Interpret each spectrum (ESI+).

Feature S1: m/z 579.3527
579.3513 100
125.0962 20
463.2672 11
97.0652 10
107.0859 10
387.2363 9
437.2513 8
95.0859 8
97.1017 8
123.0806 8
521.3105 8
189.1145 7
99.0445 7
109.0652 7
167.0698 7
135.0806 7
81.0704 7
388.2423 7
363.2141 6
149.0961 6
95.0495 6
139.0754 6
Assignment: Best ion formula, uncertain: C32H51O9+. This scan alone may not settle the call. Estimated probability 0.79. It comes off at 252 s.
Peak formulas, by exact mass: 81.0704 = C6H9+ | 95.0495 = C6H7O+ | 95.0859 = C7H11+ | 97.0652 = C6H9O+ | 97.1017 = C7H13+ | 99.0445 = C5H7O2+ | 107.0859 = C8H11+ | 109.0652 = C7H9O+ | 139.0754 = C8H11O2+ | 167.0698 = C9H11O3+ | 387.2363 = C20H35O7+ | 463.2672 = C26H39O7+ | 521.3105 = C29H45O8+ loss of C3H6O | 579.3513 = C32H51O9+ (precursor)

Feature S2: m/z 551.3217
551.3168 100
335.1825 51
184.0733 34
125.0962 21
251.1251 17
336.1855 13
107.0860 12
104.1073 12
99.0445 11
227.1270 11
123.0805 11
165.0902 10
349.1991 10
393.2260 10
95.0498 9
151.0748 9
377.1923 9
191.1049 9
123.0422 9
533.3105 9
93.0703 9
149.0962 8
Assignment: Neutral losses: H2O to 533.3105. Low-mass fragments fit 107.0860 C8H11+, 104.1073 C5H14NO+, 99.0445 C5H7O2+, 95.0498 C6H7O+, 93.0703 C7H9+. It comes off at 249 s.

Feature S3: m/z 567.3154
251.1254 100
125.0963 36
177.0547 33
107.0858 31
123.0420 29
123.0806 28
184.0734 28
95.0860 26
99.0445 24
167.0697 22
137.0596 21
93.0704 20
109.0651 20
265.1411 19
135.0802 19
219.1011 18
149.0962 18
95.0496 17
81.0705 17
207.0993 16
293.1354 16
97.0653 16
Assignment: Best ion formula, uncertain: C28H48NaO10+. The call may need more than this one scan. Estimated probability 0.67. It comes off at 248 s.
Peak formulas, by exact mass: 81.0705 = C6H9+ | 93.0704 = C7H9+ | 95.0496 = C6H7O+ | 95.0860 = C7H11+ | 97.0653 = C6H9O+ | 99.0445 = C5H7O2+ | 107.0858 = C8H11+ | 109.0651 = C7H9O+ | 123.0420 = C5H8NaO2+ | 137.0596 = C8H9O2+ | 167.0697 = C9H11O3+ | 177.0547 = C10H9O3+ | 184.0734 = C9H12O4+• | 207.0993 = C10H16NaO3+ | 219.1011 = C13H15O3+ | 251.1254 = C12H20NaO4+ | 265.1411 = C13H22NaO4+ | 293.1354 = C14H22NaO5+

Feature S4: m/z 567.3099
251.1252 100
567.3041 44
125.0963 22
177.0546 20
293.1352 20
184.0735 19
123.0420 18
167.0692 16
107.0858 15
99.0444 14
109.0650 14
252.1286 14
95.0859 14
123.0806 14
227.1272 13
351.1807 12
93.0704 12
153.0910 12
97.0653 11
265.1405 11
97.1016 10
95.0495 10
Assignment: Low-mass fragments fit 109.0650 C7H9O+, 107.0858 C8H11+, 99.0444 C5H7O2+, 97.1016 C7H13+, 97.0653 C6H9O+, 95.0859 C7H11+, 95.0495 C6H7O+, 93.0704 C7H9+. It comes off at 254 s.

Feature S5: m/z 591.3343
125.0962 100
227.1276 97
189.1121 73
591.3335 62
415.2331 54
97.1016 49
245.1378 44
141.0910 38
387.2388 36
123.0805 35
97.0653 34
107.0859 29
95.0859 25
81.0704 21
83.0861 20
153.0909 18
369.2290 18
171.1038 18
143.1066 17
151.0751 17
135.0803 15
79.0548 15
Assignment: Low-mass fragments fit 107.0859 C8H11+, 97.1016 C7H13+, 97.0653 C6H9O+, 95.0859 C7H11+, 83.0861 C6H11+, 81.0704 C6H9+, 79.0548 C6H7+. Formula candidates: C29H51O12+ (96% of fragment height). It comes off at 254 s.

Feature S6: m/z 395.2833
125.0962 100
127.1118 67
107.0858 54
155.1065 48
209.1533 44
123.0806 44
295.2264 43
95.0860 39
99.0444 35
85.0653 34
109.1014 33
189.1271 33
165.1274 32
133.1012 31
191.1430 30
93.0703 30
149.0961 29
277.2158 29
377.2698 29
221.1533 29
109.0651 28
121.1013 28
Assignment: Low-mass fragments fit 127.1118 C8H15O+, 109.1014 C8H13+, 109.0651 C7H9O+, 107.0858 C8H11+, 99.0444 C5H7O2+, 95.0860 C7H11+, 93.0703 C7H9+, 85.0653 C5H9O+. It comes off at 251 s.

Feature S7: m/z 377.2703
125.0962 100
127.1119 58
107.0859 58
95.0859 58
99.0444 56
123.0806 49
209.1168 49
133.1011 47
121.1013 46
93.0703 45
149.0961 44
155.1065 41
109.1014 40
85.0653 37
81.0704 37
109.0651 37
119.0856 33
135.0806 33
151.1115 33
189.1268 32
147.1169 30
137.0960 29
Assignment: Best ion formula, uncertain: C23H37O4+. This scan alone may not settle the call. Estimated probability 0.72. It comes off at 254 s.
Peak formulas, by exact mass: 81.0704 = C6H9+ | 85.0653 = C5H9O+ | 93.0703 = C7H9+ | 95.0859 = C7H11+ | 99.0444 = C5H7O2+ | 107.0859 = C8H11+ | 109.0651 = C7H9O+ | 109.1014 = C8H13+ | 119.0856 = C9H11+ | 127.1119 = C8H15O+ | 137.0960 = C9H13O+ | 147.1169 = C11H15+ | 151.1115 = C10H15O+ | 155.1065 = C9H15O2+ | 189.1268 = C13H17O+ | 209.1168 = C12H17O3+

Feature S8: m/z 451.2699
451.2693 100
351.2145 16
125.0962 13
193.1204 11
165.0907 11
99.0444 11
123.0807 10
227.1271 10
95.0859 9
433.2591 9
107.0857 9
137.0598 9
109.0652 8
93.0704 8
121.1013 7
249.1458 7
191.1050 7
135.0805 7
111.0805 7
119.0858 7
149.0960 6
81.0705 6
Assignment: Neutral losses: H2O to 433.2591. Low-mass fragments fit 119.0858 C9H11+, 111.0805 C7H11O+, 109.0652 C7H9O+, 107.0857 C8H11+, 99.0444 C5H7O2+, 95.0859 C7H11+, 93.0704 C7H9+, 81.0705 C6H9+. It comes off at 248 s.

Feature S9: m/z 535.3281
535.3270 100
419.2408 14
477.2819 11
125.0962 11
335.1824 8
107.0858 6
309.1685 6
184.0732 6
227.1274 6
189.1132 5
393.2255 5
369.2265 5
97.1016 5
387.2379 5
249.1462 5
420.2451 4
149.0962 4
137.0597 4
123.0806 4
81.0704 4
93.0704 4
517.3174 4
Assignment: Neutral losses: H2O to 517.3174. Low-mass fragments fit 107.0858 C8H11+, 97.1016 C7H13+, 93.0704 C7H9+, 81.0704 C6H9+. It comes off at 253 s.

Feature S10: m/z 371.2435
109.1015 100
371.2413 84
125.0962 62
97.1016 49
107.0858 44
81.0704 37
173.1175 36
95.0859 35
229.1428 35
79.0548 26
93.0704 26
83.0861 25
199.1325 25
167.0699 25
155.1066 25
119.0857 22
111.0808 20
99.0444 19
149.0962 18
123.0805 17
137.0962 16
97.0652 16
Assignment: Formula candidates: C20H35O6+ (100% of fragment height); C21H31N4O2+ (89% of fragment height). The first would be C20H34O6 as [M+H]+. Assuming C20H35O6+: fragments: 229.1428 C12H21O4+, 199.1325 C11H19O3+, 173.1175 C9H17O3+, 167.0699 C9H11O3+, 155.1066 C9H15O2+, 137.0962 C9H13O+, 119.0857 C9H11+, 111.0808 C7H11O+, 109.1015 C8H13+, 107.0858 C8H11+, 99.0444 C5H7O2+, 97.1016 C7H13+, 97.0652 C6H9O+, 95.0859 C7H11+, 93.0704 C7H9+, 83.0861 C6H11+, 81.0704 C6H9+, 79.0548 C6H7+. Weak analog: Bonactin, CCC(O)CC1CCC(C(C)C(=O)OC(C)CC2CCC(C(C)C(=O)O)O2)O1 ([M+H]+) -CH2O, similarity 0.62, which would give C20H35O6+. It comes off at 252 s.

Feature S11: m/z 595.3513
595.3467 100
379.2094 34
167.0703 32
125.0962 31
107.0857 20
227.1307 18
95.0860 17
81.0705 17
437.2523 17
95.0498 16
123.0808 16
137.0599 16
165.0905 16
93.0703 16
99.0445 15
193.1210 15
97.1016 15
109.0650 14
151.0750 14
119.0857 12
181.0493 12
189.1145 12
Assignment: Low-mass fragments fit 119.0857 C9H11+, 109.0650 C7H9O+, 107.0857 C8H11+, 99.0445 C5H7O2+, 97.1016 C7H13+, 95.0860 C7H11+, 95.0498 C6H7O+, 93.0703 C7H9+, 81.0705 C6H9+. It comes off at 249 s.

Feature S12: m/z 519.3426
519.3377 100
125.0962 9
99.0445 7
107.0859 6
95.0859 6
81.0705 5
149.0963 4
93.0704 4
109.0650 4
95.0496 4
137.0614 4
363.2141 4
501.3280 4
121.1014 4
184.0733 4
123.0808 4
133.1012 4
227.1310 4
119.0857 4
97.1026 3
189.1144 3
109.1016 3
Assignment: Formula candidates: C29H47N2O6+ (82% of fragment height). Assuming C29H47N2O6+: main product ions: 119.0857 C9H11+, 109.1016 C8H13+, 109.0650 C7H9O+, 107.0859 C8H11+, 99.0445 C5H7O2+, 95.0859 C7H11+, 95.0496 C6H7O+, 93.0704 C7H9+, 81.0705 C6H9+. It comes off at 255 s.

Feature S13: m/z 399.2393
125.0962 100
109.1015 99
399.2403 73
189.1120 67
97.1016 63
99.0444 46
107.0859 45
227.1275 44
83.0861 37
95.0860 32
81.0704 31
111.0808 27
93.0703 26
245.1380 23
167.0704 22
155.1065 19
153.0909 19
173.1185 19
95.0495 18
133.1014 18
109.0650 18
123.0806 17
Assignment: Ion C21H35O7+, likely [M+H]+ of C21H34O7; structure open. Estimated probability 0.70. It comes off at 253 s.
Peak formulas, by exact mass: 81.0704 = C6H9+ | 83.0861 = C6H11+ | 93.0703 = C7H9+ | 95.0495 = C6H7O+ | 95.0860 = C7H11+ | 97.1016 = C7H13+ | 99.0444 = C5H7O2+ | 107.0859 = C8H11+ | 109.0650 = C7H9O+ | 109.1015 = C8H13+ | 111.0808 = C7H11O+ | 155.1065 = C9H15O2+ | 167.0704 = C9H11O3+ | 189.1120 = C9H17O4+ | 227.1275 = C12H19O4+ | 245.1380 = C12H21O5+ | 399.2403 = C21H35O7+ (precursor)

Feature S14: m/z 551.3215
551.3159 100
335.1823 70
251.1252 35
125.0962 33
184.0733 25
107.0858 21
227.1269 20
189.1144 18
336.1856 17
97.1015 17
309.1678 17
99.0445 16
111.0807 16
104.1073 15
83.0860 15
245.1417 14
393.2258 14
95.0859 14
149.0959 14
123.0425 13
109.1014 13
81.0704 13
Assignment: Low-mass fragments fit 111.0807 C7H11O+, 109.1014 C8H13+, 107.0858 C8H11+, 104.1073 C5H14NO+, 99.0445 C5H7O2+, 97.1015 C7H13+, 95.0859 C7H11+, 83.0860 C6H11+, 81.0704 C6H9+. It comes off at 255 s.

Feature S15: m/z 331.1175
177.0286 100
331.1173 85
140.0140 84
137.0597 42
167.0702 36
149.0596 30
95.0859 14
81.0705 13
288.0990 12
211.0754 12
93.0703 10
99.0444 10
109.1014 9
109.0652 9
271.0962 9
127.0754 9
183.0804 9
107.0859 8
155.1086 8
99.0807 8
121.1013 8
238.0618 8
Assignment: Ion formula C18H19O6+; adduct and structure open. This scan alone may not settle the call. It comes off at 249 s.

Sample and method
Source given for the study: drinking fountain
Mass spectrometer: Q Exactive
Preparation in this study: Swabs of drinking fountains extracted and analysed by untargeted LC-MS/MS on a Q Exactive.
Material: drinking fountain swab
Setting: public drinking fountain
Title: Wide MS Course Human Habitat Group 5
Repository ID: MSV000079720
